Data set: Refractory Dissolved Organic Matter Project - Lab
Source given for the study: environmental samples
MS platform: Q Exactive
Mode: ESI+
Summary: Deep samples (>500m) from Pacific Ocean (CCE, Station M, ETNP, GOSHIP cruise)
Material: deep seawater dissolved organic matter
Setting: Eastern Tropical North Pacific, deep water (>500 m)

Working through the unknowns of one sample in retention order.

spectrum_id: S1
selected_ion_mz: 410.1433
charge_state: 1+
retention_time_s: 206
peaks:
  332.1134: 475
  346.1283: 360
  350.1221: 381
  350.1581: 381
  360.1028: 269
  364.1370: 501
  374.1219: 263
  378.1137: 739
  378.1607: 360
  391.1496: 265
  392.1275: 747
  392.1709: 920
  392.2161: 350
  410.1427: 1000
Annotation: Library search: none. No confident formula. Precursor loses 2 H2O to 374.1219, CH2O2 to 364.1370, C2H4O2 to 350.1221.

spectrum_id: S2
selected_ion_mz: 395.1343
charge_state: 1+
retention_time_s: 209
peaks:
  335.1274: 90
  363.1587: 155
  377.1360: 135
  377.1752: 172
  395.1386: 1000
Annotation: Best ion formula, uncertain: C19H23O9+. This scan alone may not settle the call.

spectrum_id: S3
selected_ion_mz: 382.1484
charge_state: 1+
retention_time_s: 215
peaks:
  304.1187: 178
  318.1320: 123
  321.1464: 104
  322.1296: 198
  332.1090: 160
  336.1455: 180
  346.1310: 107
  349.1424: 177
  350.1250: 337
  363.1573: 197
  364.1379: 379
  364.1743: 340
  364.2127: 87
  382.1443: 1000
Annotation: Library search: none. No confident formula. Precursor loses H2O to 364.1379, CH2O2 + H2O to 318.1320.

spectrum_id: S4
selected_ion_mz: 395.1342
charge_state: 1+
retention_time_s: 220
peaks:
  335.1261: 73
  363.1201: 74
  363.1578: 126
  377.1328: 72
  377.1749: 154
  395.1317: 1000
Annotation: Best ion formula, uncertain: C19H23O9+. This scan alone may not settle the call.

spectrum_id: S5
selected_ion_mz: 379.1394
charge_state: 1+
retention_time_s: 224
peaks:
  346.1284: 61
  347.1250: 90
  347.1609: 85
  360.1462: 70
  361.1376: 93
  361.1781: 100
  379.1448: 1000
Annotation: Best ion formula, uncertain: C19H23O8+. This scan alone may not settle the call.

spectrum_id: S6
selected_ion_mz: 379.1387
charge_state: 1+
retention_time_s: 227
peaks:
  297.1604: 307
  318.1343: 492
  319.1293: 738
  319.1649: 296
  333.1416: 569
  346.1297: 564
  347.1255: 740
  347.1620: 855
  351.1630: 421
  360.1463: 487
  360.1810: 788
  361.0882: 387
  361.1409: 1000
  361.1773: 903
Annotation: Best ion formula, uncertain: C19H23O8+. This scan alone may not settle the call.

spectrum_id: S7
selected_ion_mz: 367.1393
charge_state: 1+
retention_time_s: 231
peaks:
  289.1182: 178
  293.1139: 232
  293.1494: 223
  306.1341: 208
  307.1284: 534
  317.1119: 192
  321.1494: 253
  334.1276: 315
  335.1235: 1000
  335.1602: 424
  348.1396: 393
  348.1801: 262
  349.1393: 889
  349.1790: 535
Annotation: Likely metal adduct ion.

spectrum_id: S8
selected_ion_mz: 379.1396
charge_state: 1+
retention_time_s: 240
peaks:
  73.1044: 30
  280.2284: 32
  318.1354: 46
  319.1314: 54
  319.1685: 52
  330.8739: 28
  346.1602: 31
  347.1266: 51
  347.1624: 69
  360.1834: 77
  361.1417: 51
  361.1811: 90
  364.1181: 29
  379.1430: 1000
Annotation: Best ion formula, uncertain: C19H23O8+. This scan alone may not settle the call.
